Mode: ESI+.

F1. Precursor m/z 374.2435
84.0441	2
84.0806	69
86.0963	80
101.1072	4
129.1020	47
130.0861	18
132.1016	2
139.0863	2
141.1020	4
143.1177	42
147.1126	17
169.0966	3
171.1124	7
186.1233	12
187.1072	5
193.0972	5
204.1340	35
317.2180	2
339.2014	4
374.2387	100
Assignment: Tentative formulas, best first: C21H32N3O3+, score 0.69. If right, neutral C21H31N3O3, [M+H]+. Assuming C21H32N3O3+: fragments: 204.1340 C8H18N3O3+, 193.0972 C10H13N2O2+, 187.1072 C8H15N2O3+, 186.1233 C8H16N3O2+, 171.1124 C8H15N2O2+, 147.1126 C6H15N2O2+, 143.1177 C7H15N2O+, 141.1020 C7H13N2O+, 130.0861 C6H12NO2+, 129.1020 C6H13N2O+, 101.1072 C5H13N2+, 86.0963 C5H12N+, 84.0806 C5H10N+. RT = 73 s

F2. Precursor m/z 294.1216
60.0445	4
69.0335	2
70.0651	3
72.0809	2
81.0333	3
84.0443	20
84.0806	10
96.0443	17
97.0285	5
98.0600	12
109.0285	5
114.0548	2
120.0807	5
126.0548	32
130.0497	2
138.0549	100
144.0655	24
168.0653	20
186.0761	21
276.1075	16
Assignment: Fragments with one fitting formula: 144.0655 C6H10NO3+, 138.0549 C7H8NO2+, 126.0548 C6H8NO2+, 120.0807 C8H10N+, 98.0600 C5H8NO+, 97.0285 C5H5O2+, 96.0443 C5H6NO+, 84.0806 C5H10N+, 84.0443 C4H6NO+. Tentative formulas, best first: C11H21ClN3O4+, score 0.13. RT = 75 s

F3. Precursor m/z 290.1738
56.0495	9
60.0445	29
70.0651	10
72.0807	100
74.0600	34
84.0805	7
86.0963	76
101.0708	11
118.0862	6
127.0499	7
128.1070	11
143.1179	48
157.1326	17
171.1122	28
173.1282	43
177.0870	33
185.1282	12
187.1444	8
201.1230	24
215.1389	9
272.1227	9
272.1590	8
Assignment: Fragments with one fitting formula: 143.1179 C7H15N2O+, 128.1070 C7H14NO+, 118.0862 C5H12NO2+, 101.0708 C4H9N2O+, 86.0963 C5H12N+, 84.0805 C5H10N+, 74.0600 C3H8NO+, 72.0807 C4H10N+, 70.0651 C4H8N+, 60.0445 C2H6NO+, 56.0495 C3H6N+. RT = 75 s

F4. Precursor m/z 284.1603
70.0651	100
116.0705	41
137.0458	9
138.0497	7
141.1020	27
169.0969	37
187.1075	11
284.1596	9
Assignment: [M+H]+ of C13H21N3O4; probably Pro-Ala-Pro, CC(NC(=O)C1CCCN1)C(=O)N1CCCC1C(=O)O or a near isomer. (p = 0.73). RT = 91 s.
Fragment ions: 70.0651 C4H8N+ | 116.0705 C5H10NO2+ (C8H12N2O2 lost) | 141.1020 C7H13N2O+ (C6H9NO3 lost) | 169.0969 C8H13N2O2+ (C5H9NO2 lost) | 187.1075 C8H15N2O3+ (C5H7NO lost) | 284.1596 C13H22N3O4+ precursor
Structure candidates for C13H21N3O4 [M+H]+, most likely first: Pro-Ala-Pro, CC(NC(=O)C1CCCN1)C(=O)N1CCCC1C(=O)O, p=0.73 | Ala-Pro-Pro, CC(N)C(=O)N1CCCC1C(=O)N1CCCC1C(=O)O, p=0.04 | not listed, p=0.23

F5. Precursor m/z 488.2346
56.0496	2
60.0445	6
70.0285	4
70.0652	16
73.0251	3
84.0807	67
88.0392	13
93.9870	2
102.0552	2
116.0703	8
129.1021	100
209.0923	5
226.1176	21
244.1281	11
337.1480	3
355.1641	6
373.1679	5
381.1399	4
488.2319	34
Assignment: [M+H]+ of C20H33N5O9; probably Ac-SDKP, CC(=O)NC(CO)C(=O)NC(CC(=O)O)C(=O)NC(CCCCN)C(=O)N1CCCC1C(=O)O or a near isomer. (p = 0.73). RT = 93 s.
Fragment ions: 60.0445 C2H6NO+ | 70.0652 C4H8N+ | 84.0807 C5H10N+ | 88.0392 C3H6NO2+ | 116.0703 C5H10NO2+ | 129.1021 C6H13N2O+ | 209.0923 C10H13N2O3+ | 226.1176 C10H16N3O3+ | 244.1281 C10H18N3O4+ | 488.2319 C20H34N5O9+ precursor
Structure candidates for C20H33N5O9 [M+H]+, most likely first: Ac-SDKP, CC(=O)NC(CO)C(=O)NC(CC(=O)O)C(=O)NC(CCCCN)C(=O)N1CCCC1C(=O)O, p=0.73 | not listed, p=0.27

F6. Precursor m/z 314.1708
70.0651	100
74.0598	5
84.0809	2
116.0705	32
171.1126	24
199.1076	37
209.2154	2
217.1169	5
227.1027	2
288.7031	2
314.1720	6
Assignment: [M+H]+ of C14H23N3O5; probably Thr-Pro-Pro, CC(O)C(N)C(=O)N1CCCC1C(=O)N1CCCC1C(=O)O or a near isomer. (p = 0.75). RT = 99 s.
Fragment ions: 70.0651 C4H8N+ | 74.0598 C3H8NO+ | 116.0705 C5H10NO2+ (C9H14N2O3 lost) | 171.1126 C8H15N2O2+ (C6H9NO3 lost) | 199.1076 C9H15N2O3+ (C5H9NO2 lost) | 314.1720 C14H24N3O5+ precursor
Structure candidates for C14H23N3O5 [M+H]+, most likely first: Thr-Pro-Pro, CC(O)C(N)C(=O)N1CCCC1C(=O)N1CCCC1C(=O)O, p=0.75 | not listed, p=0.25

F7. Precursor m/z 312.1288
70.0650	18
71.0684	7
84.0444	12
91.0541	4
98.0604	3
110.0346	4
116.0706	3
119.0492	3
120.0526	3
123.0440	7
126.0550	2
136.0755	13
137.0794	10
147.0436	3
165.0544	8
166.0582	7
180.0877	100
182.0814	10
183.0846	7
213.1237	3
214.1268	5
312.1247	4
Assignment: Fragments with one fitting formula: 84.0444 C4H6NO+, 70.0650 C4H8N+. RT = 108 s

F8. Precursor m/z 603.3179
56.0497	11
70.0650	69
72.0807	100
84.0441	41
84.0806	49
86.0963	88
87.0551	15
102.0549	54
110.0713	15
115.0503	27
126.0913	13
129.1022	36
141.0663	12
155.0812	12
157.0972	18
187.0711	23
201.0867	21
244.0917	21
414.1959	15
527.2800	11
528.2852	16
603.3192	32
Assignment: Ion C25H44N7O10+, likely [M+H]+ of C25H43N7O10; structure open. What was isolated is the M+1 isotope of that ion. (p = 0.83). RT = 211 s

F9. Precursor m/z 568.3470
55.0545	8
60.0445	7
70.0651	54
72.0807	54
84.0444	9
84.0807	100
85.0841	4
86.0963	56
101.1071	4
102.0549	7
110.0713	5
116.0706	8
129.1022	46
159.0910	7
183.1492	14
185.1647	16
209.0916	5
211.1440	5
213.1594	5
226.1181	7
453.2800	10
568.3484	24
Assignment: Fragments with one fitting formula: 159.0910 C10H11N2+, 129.1022 C6H13N2O+, 116.0706 C5H10NO2+, 102.0549 C4H8NO2+, 86.0963 C5H12N+, 84.0807 C5H10N+, 84.0444 C4H6NO+, 72.0807 C4H10N+, 70.0651 C4H8N+, 60.0445 C2H6NO+, 55.0545 C4H7+. RT = 212 s

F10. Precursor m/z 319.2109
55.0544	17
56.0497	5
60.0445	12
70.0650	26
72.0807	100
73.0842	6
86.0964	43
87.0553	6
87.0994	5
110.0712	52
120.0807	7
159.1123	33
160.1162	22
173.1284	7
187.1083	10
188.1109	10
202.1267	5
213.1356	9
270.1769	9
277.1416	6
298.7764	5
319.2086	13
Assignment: Fragments with one fitting formula: 173.1284 C8H17N2O2+, 120.0807 C8H10N+, 110.0712 C5H8N3+, 87.0553 C3H7N2O+, 86.0964 C5H12N+, 72.0807 C4H10N+, 70.0650 C4H8N+, 60.0445 C2H6NO+, 56.0497 C3H6N+, 55.0544 C4H7+. RT = 224 s

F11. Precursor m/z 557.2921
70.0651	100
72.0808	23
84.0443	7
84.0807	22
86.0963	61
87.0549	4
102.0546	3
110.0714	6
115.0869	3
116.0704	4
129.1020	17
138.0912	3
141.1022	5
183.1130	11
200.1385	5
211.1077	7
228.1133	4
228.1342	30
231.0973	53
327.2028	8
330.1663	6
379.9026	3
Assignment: Fragments with one fitting formula: 129.1020 C6H13N2O+, 110.0714 C5H8N3+, 86.0963 C5H12N+, 84.0807 C5H10N+, 84.0443 C4H6NO+, 72.0808 C4H10N+, 70.0651 C4H8N+. Tentative formulas, best first: C24H41N6O9+, score 0.12. RT = 225 s

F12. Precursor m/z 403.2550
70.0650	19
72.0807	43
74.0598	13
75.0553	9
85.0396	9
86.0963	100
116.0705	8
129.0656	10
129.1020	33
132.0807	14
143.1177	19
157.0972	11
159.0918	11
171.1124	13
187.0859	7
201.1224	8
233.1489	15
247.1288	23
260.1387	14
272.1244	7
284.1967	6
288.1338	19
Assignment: Ion C18H35N4O6+, likely [M+H]+ of C18H34N4O6; structure open. (p = 0.89). RT = 234 s.
Fragment ions: 70.0650 C4H8N+ | 72.0807 C4H10N+ | 74.0598 C3H8NO+ | 75.0553 C2H7N2O+ | 85.0396 C3H5N2O+ | 86.0963 C5H12N+ | 116.0705 C5H10NO2+ | 129.0656 C5H9N2O2+ | 129.1020 C6H13N2O+ | 132.0807 C9H10N+ | 143.1177 C7H15N2O+ | 157.0972 C7H13N2O2+ | 159.0918 C10H11N2+ | 171.1124 C8H15N2O2+ | 187.0859 C11H11N2O+ | 201.1224 C9H17N2O3+ | 233.1489 C10H21N2O4+ (C8H14N2O2 lost) | 247.1288 C10H19N2O5+ (C8H16N2O lost) | 272.1244 C11H18N3O5+ (C7H17NO lost) | 284.1967 C14H26N3O3+ (C4H9NO3 lost)

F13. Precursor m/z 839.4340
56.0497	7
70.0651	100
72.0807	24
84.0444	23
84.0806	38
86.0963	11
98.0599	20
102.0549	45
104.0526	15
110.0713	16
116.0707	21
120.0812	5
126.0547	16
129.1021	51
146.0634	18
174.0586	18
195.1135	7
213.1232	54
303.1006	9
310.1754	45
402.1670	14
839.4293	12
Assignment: Ion C38H63N8O11S+, likely [M+H]+ of C38H62N8O11S; structure open. Class: Carboxylic acids and derivatives. (p = 0.90). RT = 242 s.
Fragment ions: 56.0497 C3H6N+ | 70.0651 C4H8N+ | 72.0807 C4H10N+ | 84.0444 C4H6NO+ | 84.0806 C5H10N+ | 86.0963 C5H12N+ | 98.0599 C5H8NO+ | 102.0549 C4H8NO2+ | 104.0526 C4H10NS+ | 110.0713 C5H8N3+ | 116.0707 C5H10NO2+ | 120.0812 C8H10N+ | 126.0547 C6H8NO2+ | 129.1021 C6H13N2O+ | 146.0634 C6H12NOS+ | 174.0586 C7H12NO2S+ | 310.1754 C15H24N3O4+ | 839.4293 C38H63N8O11S+ precursor
Structure candidates for C38H62N8O11S [M+H]+, most likely first: CSCCC(NC(C)=O)C(=O)NC(CCC(=O)O)C(=O)NC(C(=O)NC(CCCCN)C(=O)N1CCCC1C(=O)N1CCCC1C(=O)N1CCCC1C(=O)O)C(C)C (in silico), p=0.17 | not listed, p=0.83

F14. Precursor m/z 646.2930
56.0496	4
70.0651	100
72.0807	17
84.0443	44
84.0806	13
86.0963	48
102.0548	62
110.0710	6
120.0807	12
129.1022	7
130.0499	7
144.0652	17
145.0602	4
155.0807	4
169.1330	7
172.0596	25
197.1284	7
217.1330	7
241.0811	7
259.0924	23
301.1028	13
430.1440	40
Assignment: Fragments with one fitting formula: 144.0652 C6H10NO3+, 130.0499 C5H8NO3+, 129.1022 C6H13N2O+, 120.0807 C8H10N+, 110.0710 C5H8N3+, 102.0548 C4H8NO2+, 86.0963 C5H12N+, 84.0806 C5H10N+, 84.0443 C4H6NO+, 72.0807 C4H10N+, 70.0651 C4H8N+. RT = 255 s

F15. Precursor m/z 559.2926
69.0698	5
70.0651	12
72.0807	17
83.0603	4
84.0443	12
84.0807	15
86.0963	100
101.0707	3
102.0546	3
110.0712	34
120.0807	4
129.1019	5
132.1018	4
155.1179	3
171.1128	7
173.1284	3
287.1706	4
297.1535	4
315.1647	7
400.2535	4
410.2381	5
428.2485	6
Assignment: Fragments with one fitting formula: 171.1128 C8H15N2O2+, 129.1019 C6H13N2O+, 110.0712 C5H8N3+, 86.0963 C5H12N+, 84.0807 C5H10N+, 84.0443 C4H6NO+, 72.0807 C4H10N+, 70.0651 C4H8N+. RT = 259 s

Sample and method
Source: Mus musculus
MS platform: Q Exactive
Title: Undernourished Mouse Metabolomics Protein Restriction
